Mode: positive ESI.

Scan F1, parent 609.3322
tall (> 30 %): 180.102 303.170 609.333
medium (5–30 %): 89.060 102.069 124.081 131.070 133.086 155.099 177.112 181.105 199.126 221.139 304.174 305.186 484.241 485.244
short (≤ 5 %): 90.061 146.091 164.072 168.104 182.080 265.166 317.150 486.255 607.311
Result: C33H45N4O7+; most likely C33H44N4O7 as [M+H]+. No structure assigned. Elutes at 4.1 min.
Chance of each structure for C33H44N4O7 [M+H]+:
  0.30 CCC1=C(C)C(Cc2[nH]c(Cc3[nH]c(CC4NC(=O)C(C)=C4CCO)c(C)c3CCC(=O)O)c(CCC(=O)O)c2C)NC1=O
  0.04 CC=C1C(=O)NC(Cc2[nH]c(Cc3[nH]c(=CC4NC(=O)C(C)C4CC)c(=CO)c3CCC(=O)O)c(CCC(=O)O)c2C)C1C
  0.04 CCC1C(=O)NC(Cc2[nH]c(Cc3[nH]c(C=C4NC(=O)C(C)C4CC)c(C)c3CCC(=O)O)c(CCC(=O)O)c2C)C1=CO
  0.62 not listed
Fragment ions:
  609.333 = C33H45N4O7+ precursor
  484.241 = C26H34N3O6+
  305.186 = C17H25N2O3+
  303.170 = C17H23N2O3+
  180.102 = C10H14NO2+
  131.070 = C6H11O3+

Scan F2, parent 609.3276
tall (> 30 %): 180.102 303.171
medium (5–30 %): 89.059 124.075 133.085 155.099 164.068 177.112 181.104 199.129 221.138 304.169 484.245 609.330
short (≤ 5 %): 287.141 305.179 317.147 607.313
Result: C33H45N4O7+; most likely C33H44N4O7 as [M+H]+. No structure assigned. Likely class: Tetrapyrroles and derivatives. Elutes at 4.2 min.
Chance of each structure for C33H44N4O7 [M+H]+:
  0.30 CCC1=C(C)C(Cc2[nH]c(Cc3[nH]c(CC4NC(=O)C(C)=C4CCO)c(C)c3CCC(=O)O)c(CCC(=O)O)c2C)NC1=O
  0.04 CC=C1C(=O)NC(Cc2[nH]c(Cc3[nH]c(=CC4NC(=O)C(C)C4CC)c(=CO)c3CCC(=O)O)c(CCC(=O)O)c2C)C1C
  0.04 CCC1C(=O)NC(Cc2[nH]c(Cc3[nH]c(C=C4NC(=O)C(C)C4CC)c(C)c3CCC(=O)O)c(CCC(=O)O)c2C)C1=CO
  0.62 not listed
Fragment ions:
  609.330 = C33H45N4O7+ precursor
  304.169 = C21H22NO+
  303.171 = C17H23N2O3+
  287.141 = C21H19O+
  180.102 = C10H14NO2+
  124.075 = C7H10NO+

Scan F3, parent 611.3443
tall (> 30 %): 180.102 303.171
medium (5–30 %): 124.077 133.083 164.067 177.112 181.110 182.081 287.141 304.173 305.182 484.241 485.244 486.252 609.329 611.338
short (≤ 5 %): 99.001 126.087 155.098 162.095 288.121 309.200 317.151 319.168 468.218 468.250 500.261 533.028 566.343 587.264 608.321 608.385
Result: C33H47N4O7+; most likely C33H46N4O7 as [M+H]+. No structure assigned. This scan alone may not settle the call. Elutes at 4.2 min.
Fragment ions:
  611.338 = C33H47N4O7+ precursor
  485.244 = C30H33N2O4+
  484.241 = C26H34N3O6+
  305.182 = C12H25N4O5+
  303.171 = C17H23N2O3+
  182.081 = C9H12NO3+
  181.110 = C10H15NO2+•
  180.102 = C10H14NO2+

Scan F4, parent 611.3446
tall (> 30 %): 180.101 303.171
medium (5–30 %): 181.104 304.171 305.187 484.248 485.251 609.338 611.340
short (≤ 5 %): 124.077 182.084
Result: C33H47N4O7+; most likely C33H46N4O7 as [M+H]+. No structure assigned. Elutes at 4.2 min.
Fragment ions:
  611.340 = C33H47N4O7+ precursor
  485.251 = C28H37O7+
  484.248 = C31H34NO4+
  305.187 = C17H25N2O3+
  303.171 = C17H23N2O3+
  180.101 = C10H14NO2+

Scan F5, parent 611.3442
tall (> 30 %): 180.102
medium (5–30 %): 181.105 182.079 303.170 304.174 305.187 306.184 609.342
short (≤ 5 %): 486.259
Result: C33H47N4O7+; most likely C33H46N4O7 as [M+H]+. No structure assigned. Likely class: Tetrapyrroles and derivatives. Elutes at 4.2 min.
Fragment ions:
  306.184 = C21H24NO+
  305.187 = C17H25N2O3+
  303.170 = C17H23N2O3+
  180.102 = C10H14NO2+

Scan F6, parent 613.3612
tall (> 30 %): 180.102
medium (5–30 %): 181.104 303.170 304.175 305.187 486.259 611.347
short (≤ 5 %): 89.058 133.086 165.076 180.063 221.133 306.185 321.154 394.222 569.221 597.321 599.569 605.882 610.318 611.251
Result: Best ion formula, uncertain: C33H49N4O7+. Elutes at 4.3 min.
Fragment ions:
  486.259 = C26H36N3O6+
  303.170 = C17H23N2O3+
  221.133 = C17H17+
  180.102 = C10H14NO2+

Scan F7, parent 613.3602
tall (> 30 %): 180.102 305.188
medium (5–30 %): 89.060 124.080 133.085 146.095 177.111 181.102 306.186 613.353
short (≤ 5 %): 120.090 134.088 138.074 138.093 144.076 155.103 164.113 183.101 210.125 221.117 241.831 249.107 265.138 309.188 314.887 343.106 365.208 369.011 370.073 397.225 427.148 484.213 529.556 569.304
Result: Best ion formula, uncertain: C33H49N4O7+. This scan alone may not settle the call. Elutes at 4.4 min.
Fragment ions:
  613.353 = C33H49N4O7+ precursor
  306.186 = C21H24NO+
  305.188 = C22H25O+
  183.101 = C10H15O3+
  180.102 = C10H14NO2+
  146.095 = C10H12N+

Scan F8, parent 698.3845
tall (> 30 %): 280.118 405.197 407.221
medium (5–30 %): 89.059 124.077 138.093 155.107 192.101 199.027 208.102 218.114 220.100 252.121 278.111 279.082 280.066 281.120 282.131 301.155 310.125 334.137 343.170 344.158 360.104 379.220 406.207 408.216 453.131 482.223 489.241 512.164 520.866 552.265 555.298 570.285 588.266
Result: Small ions: 155.107 C9H15O2+, 89.059 C4H9O2+. Formula: undetermined. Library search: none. Elutes at 4.4 min.

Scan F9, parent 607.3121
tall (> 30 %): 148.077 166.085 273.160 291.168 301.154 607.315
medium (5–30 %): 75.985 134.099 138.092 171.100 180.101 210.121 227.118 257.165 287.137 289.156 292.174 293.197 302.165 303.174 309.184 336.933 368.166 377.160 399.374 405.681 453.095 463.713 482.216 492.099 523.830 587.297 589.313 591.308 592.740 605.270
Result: Best ion formula, uncertain: C33H43N4O7+. Likely class: Tetrapyrroles and derivatives. Elutes at 4.4 min.
Chance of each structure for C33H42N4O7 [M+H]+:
  0.16 CCC1=C(C)C(Cc2[nH]c(CC34NC(C=C5NC(=O)C(C)C5CC)=C(C)C3(CCC(=O)O)O4)c(CCC(=O)O)c2C)=NC1=O
  0.10 CCC1=C(C)C(Cc2[nH]c(CC3=C(CCC(=O)O)C(=CO)C(C=C4NC(=O)C(C)C4CC)N3)c(CCC(=O)O)c2C)=NC1=O
  0.07 C=CC1=C(C)C(Cc2[nH]c(Cc3[nH]c(C=C4NC(=O)C(C)C4CC)c(C)c3CC(O)C(=O)O)c(CCC(=O)O)c2C)NC1=O
  0.67 not listed
Fragment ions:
  607.315 = C33H43N4O7+ precursor
  482.216 = C27H32NO7+
  368.166 = C25H22NO2+
  309.184 = C21H25O2+
  303.174 = C22H23O+
  302.165 = C20H20N3+
  301.154 = C17H21N2O3+
  293.197 = C15H25N4O2+
  291.168 = C16H23N2O3+
  289.156 = C16H21N2O3+
  287.137 = C16H19N2O3+
  273.160 = C16H21N2O2+
  257.165 = C16H21N2O+
  227.118 = C14H15N2O+
  180.101 = C10H14NO2+
  166.085 = C9H12NO2+

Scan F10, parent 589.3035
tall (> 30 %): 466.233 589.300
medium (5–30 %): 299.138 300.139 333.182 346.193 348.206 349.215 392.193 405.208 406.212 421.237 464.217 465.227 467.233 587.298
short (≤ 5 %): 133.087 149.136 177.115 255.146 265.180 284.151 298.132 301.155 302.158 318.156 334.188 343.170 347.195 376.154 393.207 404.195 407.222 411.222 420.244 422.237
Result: C33H41N4O6+; most likely C33H40N4O6 as [M+H]+. No structure assigned. Likely class: Tetrapyrroles and derivatives. Elutes at 4.4 min.
Chance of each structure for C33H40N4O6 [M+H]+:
  0.13 CC=C1C(=CC2=NC(=Cc3[nH]c(CC4NC(=O)C(CC)=C4C)c(C)c3CCC(=O)O)C(CCC(=O)O)=C2C)NC(=O)C1C (in silico)
  0.87 not listed
Fragment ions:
  466.233 = C26H32N3O5+
  465.227 = C28H33O6+
  464.217 = C26H30N3O5+
  420.244 = C29H30N3+
  411.222 = C19H31N4O6+
  406.212 = C24H28N3O3+
  405.208 = C29H27NO+•
  404.195 = C24H26N3O3+
  392.193 = C20H28N2O6+•
  349.215 = C24H29O2+
  348.206 = C22H26N3O+
  343.170 = C24H23O2+
  301.155 = C17H21N2O3+
  299.138 = C17H19N2O3+
  298.132 = C20H16N3+
  265.180 = C16H25O3+

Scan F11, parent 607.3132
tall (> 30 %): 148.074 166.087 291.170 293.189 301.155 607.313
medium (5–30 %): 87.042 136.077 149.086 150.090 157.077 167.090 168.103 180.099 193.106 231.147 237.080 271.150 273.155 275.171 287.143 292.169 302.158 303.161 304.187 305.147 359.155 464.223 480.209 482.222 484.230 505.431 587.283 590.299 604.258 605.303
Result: Best ion formula, uncertain: C33H43N4O7+. This scan alone may not settle the call. Elutes at 4.4 min.
Fragment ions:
  607.313 = C33H43N4O7+ precursor
  484.230 = C27H34NO7+
  480.209 = C26H30N3O6+
  464.223 = C31H30NO3+
  359.155 = C14H23N4O7+
  304.187 = C13H26N3O5+
  301.155 = C17H21N2O3+
  293.189 = C21H25O+
  292.169 = C20H22NO+
  291.170 = C16H23N2O3+
  287.143 = C21H19O+
  275.171 = C11H23N4O4+
  273.155 = C11H21N4O4+
  271.150 = C9H23N2O7+
  193.106 = C8H17O5+
  150.090 = C9H12NO+
  148.074 = C7H8N4+•

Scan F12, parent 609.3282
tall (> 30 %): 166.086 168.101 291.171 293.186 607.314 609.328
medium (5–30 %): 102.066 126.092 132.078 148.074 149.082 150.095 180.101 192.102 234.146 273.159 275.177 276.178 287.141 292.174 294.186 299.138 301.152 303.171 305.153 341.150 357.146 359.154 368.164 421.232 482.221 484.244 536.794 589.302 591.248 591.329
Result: C33H45N4O7+; most likely C33H44N4O7 as [M+H]+. No structure assigned. This scan alone may not settle the call. Elutes at 4.4 min.
Fragment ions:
  609.328 = C33H45N4O7+ precursor
  421.232 = C22H33N2O6+
  359.154 = C14H23N4O7+
  341.150 = C19H21N2O4+
  305.153 = C21H21O2+
  303.171 = C17H23N2O3+
  299.138 = C17H19N2O3+
  294.186 = C20H24NO+
  293.186 = C16H25N2O3+
  291.171 = C16H23N2O3+
  275.177 = C21H23+
  273.159 = C16H21N2O2+
  192.102 = C11H14NO2+
  180.101 = C10H14NO2+
  168.101 = C9H14NO2+
  166.086 = C9H12NO2+
  149.082 = C7H9N4+
  148.074 = C7H8N4+•
  126.092 = C7H12NO+
  102.066 = C3H8N3O+

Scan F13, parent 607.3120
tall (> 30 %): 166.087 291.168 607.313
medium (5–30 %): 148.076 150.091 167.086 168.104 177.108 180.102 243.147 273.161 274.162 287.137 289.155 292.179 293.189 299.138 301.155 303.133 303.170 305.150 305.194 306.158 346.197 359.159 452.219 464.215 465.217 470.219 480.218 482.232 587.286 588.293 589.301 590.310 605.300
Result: C33H43N4O7+; most likely C33H42N4O7 as [M+H]+. No structure assigned. Elutes at 4.4 min.
Fragment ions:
  607.313 = C33H43N4O7+ precursor
  589.301 = C33H41N4O6+ (H2O lost)
  588.293 = C33H40N4O6+•
  482.232 = C31H32NO4+
  480.218 = C31H30NO4+
  465.217 = C30H29N2O3+
  464.215 = C26H30N3O5+
  359.159 = C19H23N2O5+
  346.197 = C15H28N3O6+
  306.158 = C19H20N3O+
  305.194 = C15H29O6+
  305.150 = C16H21N2O4+
  303.170 = C17H23N2O3+
  303.133 = C16H19N2O4+
  301.155 = C17H21N2O3+
  299.138 = C17H19N2O3+
  293.189 = C21H25O+
  292.179 = C19H22N3+
  291.168 = C16H23N2O3+
  289.155 = C16H21N2O3+
  273.161 = C16H21N2O2+
  180.102 = C10H14NO2+
  166.087 = C9H12NO2+
  150.091 = C9H12NO+
  148.076 = C9H10NO+

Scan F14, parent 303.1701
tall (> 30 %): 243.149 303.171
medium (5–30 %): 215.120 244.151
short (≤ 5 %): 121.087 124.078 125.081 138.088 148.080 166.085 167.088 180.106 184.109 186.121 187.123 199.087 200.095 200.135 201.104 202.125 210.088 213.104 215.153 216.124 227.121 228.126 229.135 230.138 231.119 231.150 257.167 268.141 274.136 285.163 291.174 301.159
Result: C17H23N2O3+; most likely C17H22N2O3 as [M+H]+. No structure assigned. This scan alone may not settle the call. Elutes at 4.5 min.
Fragment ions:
  303.171 = C17H23N2O3+ precursor
  243.149 = C15H19N2O+ (C2H4O2 lost)
  228.126 = C14H16N2O+•
  215.153 = C14H19N2+ (C3H4O3 lost)
  199.087 = C12H11N2O+
  187.123 = C12H15N2+
  166.085 = C9H12NO2+

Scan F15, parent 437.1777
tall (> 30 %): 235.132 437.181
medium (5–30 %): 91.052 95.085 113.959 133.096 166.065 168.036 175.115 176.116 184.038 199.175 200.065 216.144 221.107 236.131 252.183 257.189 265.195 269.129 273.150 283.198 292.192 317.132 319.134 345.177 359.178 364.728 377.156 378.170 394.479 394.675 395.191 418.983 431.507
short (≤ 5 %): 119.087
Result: Neutral losses: C2H4O2 to 377.156. Small ions: 95.085 C7H11+. Formula: undetermined. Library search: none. Elutes at 4.5 min.

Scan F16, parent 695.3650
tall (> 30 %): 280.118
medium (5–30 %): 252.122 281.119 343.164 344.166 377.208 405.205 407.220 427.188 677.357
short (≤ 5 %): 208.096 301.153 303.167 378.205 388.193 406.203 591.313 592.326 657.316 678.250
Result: Ranked ion formulas (unconfirmed): C37H51N4O9+ (94% of fragment height). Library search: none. Elutes at 4.5 min.

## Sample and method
Organism: Homo sapiens
MS platform: maXis
Study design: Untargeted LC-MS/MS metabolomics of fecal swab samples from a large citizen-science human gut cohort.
Material: feces
Clinical group: unhealthy (not otherwise specified)
Extract: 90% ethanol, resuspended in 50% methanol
Dataset: AmericanGut3K dataset
